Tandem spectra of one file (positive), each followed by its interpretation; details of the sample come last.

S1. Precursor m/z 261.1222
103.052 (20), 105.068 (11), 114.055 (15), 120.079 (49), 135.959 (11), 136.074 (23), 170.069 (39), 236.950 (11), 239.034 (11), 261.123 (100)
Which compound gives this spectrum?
The ion is C14H17N2O3+. This scan alone may not settle the call. It comes off at 183 s.

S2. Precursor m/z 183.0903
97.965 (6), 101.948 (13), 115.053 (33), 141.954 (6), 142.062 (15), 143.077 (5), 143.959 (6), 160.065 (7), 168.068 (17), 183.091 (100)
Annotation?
The ion is C12H11N2+. This scan alone may not settle the call. It comes off at 204 s.

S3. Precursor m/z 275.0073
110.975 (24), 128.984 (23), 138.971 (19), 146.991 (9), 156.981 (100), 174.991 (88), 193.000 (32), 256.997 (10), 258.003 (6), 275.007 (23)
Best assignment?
Likely metal adduct ion. Estimated probability 0.84. It comes off at 24 s.

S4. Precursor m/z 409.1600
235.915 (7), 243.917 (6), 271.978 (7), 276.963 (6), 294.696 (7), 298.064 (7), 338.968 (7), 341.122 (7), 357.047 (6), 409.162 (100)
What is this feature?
Ion formula probably C22H26NaO6+. This ion alone may not settle the call. It comes off at 433 s.

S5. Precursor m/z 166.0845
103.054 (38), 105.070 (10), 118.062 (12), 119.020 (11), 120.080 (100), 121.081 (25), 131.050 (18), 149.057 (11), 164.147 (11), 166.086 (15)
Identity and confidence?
Precursor loses NH3 to 149.057. It comes off at 38 s.

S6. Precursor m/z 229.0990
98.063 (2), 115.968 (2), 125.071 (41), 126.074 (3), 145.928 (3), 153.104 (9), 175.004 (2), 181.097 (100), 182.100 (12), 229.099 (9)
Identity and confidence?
[M+H]+ of C10H16N2O2S; a weak lead is cyclo(methionylpropyl), CSCCC1NC(=O)C2CCCN2C1=O or something close to it. Estimated probability 0.57. It comes off at 161 s.
Peaks:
  125.071 C6H9N2O+
  153.104 C8H13N2O+ (loss of C2H4OS)
  181.097 C9H13N2O2+ (loss of CH4S)
  229.099 precursor
Ranked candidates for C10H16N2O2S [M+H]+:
  cyclo(methionylpropyl), CSCCC1NC(=O)C2CCCN2C1=O 0.57
  not listed 0.43

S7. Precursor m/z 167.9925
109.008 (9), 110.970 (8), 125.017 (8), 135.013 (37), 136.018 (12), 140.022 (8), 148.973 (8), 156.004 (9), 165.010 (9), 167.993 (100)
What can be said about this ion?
The ion is C7H6NS2+. This scan alone may not settle the call. It comes off at 302 s.

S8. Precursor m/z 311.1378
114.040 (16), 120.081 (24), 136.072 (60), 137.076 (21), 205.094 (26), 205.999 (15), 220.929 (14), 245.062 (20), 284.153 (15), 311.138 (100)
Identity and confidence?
Ion formula probably C18H19N2O3+. This scan alone may not settle the call. Some main peaks are unassigned, so the spectrum may be mixed. It comes off at 242 s.

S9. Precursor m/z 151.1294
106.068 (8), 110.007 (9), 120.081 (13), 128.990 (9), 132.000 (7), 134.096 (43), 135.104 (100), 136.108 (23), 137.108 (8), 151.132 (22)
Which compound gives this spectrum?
No confident match or formula. It comes off at 87 s.

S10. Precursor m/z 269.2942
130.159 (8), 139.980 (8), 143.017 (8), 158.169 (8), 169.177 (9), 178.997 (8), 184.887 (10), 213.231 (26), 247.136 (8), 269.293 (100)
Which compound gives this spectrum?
Precursor loses C4H8 to 213.231. By mass alone: 130.159 C8H20N+. It comes off at 452 s.

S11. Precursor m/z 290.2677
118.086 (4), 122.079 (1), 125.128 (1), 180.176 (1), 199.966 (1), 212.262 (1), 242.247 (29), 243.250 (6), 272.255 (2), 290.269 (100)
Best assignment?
Ion formula probably C16H36NO3+. This scan alone may not settle the call. Estimated probability 0.78. It comes off at 430 s.
Peaks:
  118.086 C5H12NO2+
  242.247 C15H32NO+ (loss of CH4O2)
  272.255 C16H34NO2+ (loss of H2O)
  290.269 precursor

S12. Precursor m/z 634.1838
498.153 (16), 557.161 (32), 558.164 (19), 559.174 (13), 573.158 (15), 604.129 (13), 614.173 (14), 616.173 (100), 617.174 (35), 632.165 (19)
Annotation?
Precursor loses H2O to 616.173, HF to 614.173. Formula candidates: C31H38BrFNO7+ (89% of fragment height); C35H28N3O9+ (80% of fragment height). Top candidate: [M+H]+ of C31H37BrFNO7. Under C31H38BrFNO7+: fragments: 616.173 C31H36BrFNO6+, 614.173 C31H37BrNO7+, 604.129 C29H32BrFNO7+, 573.158 C30H35BrFO5+, 558.164 C29H34BrFNO4+. It comes off at 466 s.

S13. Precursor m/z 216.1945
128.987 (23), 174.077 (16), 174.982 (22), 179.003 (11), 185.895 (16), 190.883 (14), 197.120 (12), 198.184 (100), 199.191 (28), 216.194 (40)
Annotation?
Likely formula C12H25NO2 ([M+H]+, ion C12H26NO2+). This scan alone may not settle the call. Estimated probability 0.90. It comes off at 275 s.
Peaks:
  198.184 C12H24NO+ (loss of H2O)
  216.194 precursor

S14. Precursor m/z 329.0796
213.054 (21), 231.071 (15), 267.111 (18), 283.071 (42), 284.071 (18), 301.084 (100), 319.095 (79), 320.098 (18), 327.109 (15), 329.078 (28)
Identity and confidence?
Precursor loses CO to 301.084, CH2O2 to 283.071. It comes off at 226 s.

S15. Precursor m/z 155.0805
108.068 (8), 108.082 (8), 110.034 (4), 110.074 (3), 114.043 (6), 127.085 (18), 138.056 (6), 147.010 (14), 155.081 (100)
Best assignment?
Ion formula probably C7H11N2O2+. This scan alone may not settle the call. Estimated probability 0.68. It comes off at 28 s.
Peaks:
  127.085 C6H11N2O+ (loss of CO)
  138.056 C7H8NO2+ (loss of NH3)
  155.081 precursor

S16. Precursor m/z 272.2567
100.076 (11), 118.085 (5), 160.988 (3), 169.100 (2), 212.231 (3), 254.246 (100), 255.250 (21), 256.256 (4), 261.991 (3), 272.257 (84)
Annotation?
Likely formula C16H33NO2 ([M+H]+, ion C16H34NO2+). This scan alone may not settle the call. Estimated probability 0.91. It comes off at 435 s.
Peaks:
  100.076 C5H10NO+
  118.085 C5H12NO2+
  254.246 C16H32NO+ (loss of H2O)
  272.257 precursor

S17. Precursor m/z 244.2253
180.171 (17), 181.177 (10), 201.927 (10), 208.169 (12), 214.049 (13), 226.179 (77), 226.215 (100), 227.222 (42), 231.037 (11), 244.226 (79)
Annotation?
Ion formula probably C14H30NO2+. This scan alone may not settle the call. It comes off at 365 s.

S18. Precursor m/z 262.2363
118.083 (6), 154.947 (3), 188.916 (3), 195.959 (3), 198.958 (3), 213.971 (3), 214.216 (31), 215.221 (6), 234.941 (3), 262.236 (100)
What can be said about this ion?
Ion formula probably C14H32NO3+. This scan alone may not settle the call. Estimated probability 0.72. It comes off at 365 s.
Peaks:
  214.216 C13H28NO+ (loss of CH4O2)
  262.236 precursor
Ranked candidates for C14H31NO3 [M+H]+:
  N,N-bis(2-hydroxyethyl)decan-1-amine oxide, CCCCCCCCCC[N+]([O-])(CCO)CCO 0.22
  not listed 0.78

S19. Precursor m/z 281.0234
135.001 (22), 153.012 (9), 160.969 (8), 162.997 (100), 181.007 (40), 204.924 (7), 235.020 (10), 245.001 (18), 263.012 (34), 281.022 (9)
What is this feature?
Ion formula probably C11H9N2O5S+. Estimated probability 0.55. It comes off at 24 s.
Peaks:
  153.012 C6H5N2OS+
  181.007 C7H5N2O2S+
  263.012 C11H7N2O4S+ (loss of H2O)
  281.022 precursor

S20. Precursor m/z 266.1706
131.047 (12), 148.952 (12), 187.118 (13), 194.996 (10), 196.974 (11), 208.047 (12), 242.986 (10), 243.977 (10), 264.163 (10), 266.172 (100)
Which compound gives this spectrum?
The ion is C13H25NNaO3+. This ion alone may not settle the call. It comes off at 363 s.

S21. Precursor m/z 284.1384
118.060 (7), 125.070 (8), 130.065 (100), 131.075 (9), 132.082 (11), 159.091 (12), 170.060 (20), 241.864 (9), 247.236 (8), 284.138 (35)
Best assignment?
[M+H]+ of C16H17N3O2; a weak lead is cyclo(L-Trp-L-Pro), O=C1NC(Cc2c[nH]c3ccccc23)C(=O)N2CCCC12 or something close to it. Likely class: Carboxylic acids and derivatives. Estimated probability 0.56. It comes off at 242 s.
Peaks:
  118.060 C3H8N3O2+
  125.070 C6H9N2O+
  130.065 C9H8N+
  132.082 C9H10N+
  159.091 C10H11N2+
  170.060 C11H8NO+
  284.138 precursor
Ranked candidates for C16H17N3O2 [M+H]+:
  cyclo(L-Trp-L-Pro), O=C1NC(Cc2c[nH]c3ccccc23)C(=O)N2CCCC12 0.56
  O=C1NC(Cc2cc3ccccc3[nH]2)C(=O)N2CCCC12 0.04
  not listed 0.40

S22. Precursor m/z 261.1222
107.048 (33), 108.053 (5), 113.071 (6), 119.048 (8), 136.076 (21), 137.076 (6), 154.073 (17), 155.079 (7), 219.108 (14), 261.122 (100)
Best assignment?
[M+H]+ of C14H16N2O3; a weak lead is cyclo(tyrosyl-prolyl), O=C1NC(Cc2ccc(O)cc2)C(=O)N2CCCC12 or something close to it. Likely class: Carboxylic acids and derivatives. Estimated probability 0.56. It comes off at 116 s.
Peaks:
  107.048 C7H7O+
  113.071 C5H9N2O+
  119.048 C8H7O+
  136.076 C8H10NO+
  261.122 precursor
Ranked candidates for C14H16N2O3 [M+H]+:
  cyclo(tyrosyl-prolyl), O=C1NC(Cc2ccc(O)cc2)C(=O)N2CCCC12 0.56
  not listed 0.44

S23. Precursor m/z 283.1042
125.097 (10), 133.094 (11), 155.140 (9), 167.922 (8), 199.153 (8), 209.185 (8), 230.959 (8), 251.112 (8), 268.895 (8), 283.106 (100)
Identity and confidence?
Ion formula probably C14H16N2NaO3+. This ion alone may not settle the call. It comes off at 119 s.

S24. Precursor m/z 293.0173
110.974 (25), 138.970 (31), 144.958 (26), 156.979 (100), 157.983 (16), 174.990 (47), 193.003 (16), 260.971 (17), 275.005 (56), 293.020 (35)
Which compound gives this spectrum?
Precursor loses H2O to 275.005. It comes off at 25 s.

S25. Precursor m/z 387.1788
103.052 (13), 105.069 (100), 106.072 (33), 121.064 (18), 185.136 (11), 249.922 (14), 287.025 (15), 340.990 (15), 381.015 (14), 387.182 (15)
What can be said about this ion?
Likely Cc1ccc(C2OC3COC(c4ccc(C)cc4)OC3C(C(O)CO)O2)cc1 (C22H26O6, [M+H]+). Estimated probability 0.72. It comes off at 435 s.
Peaks:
  103.052 C8H7+
  105.069 C8H9+
  121.064 C8H9O+
  387.182 precursor
Ranked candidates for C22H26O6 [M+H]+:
  Cc1ccc(C2OC3COC(c4ccc(C)cc4)OC3C(C(O)CO)O2)cc1 0.72
  not listed 0.28

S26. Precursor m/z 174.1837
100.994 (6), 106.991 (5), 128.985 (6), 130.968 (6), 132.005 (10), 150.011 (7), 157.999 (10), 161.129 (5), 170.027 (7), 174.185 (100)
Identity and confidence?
Ion formula probably C10H24NO+. This scan alone may not settle the call. It comes off at 265 s.

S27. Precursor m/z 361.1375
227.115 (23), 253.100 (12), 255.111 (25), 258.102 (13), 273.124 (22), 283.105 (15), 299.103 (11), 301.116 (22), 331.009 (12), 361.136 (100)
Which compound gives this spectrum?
Ion formula probably C18H21N2O6+. This scan alone may not settle the call. It comes off at 229 s.

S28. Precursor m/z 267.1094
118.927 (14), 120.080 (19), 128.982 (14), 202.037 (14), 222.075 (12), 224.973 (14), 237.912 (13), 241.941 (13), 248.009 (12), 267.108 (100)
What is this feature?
Ion formula probably C14H16N2NaO2+. This ion alone may not settle the call. It comes off at 216 s.

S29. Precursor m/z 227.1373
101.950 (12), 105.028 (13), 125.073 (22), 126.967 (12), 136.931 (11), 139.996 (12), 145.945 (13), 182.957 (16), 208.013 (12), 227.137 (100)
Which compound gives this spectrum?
Ion formula probably C11H19N2O3+. This scan alone may not settle the call. Some main peaks are unassigned, so the spectrum may be mixed. It comes off at 140 s.

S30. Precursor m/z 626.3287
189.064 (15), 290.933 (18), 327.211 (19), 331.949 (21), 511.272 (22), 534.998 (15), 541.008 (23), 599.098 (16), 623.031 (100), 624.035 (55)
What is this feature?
Ion formula probably C31H44N7O7+. This scan alone may not settle the call. Some main peaks are unassigned, so the spectrum may be mixed. It comes off at 369 s.

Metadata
Source given for the study: mixed oral bacterial isolates
Instrument: maXis
Material: biofilm extract
Project: LCMS data from oral isolates during in vitro metabolism of sugar and lactate
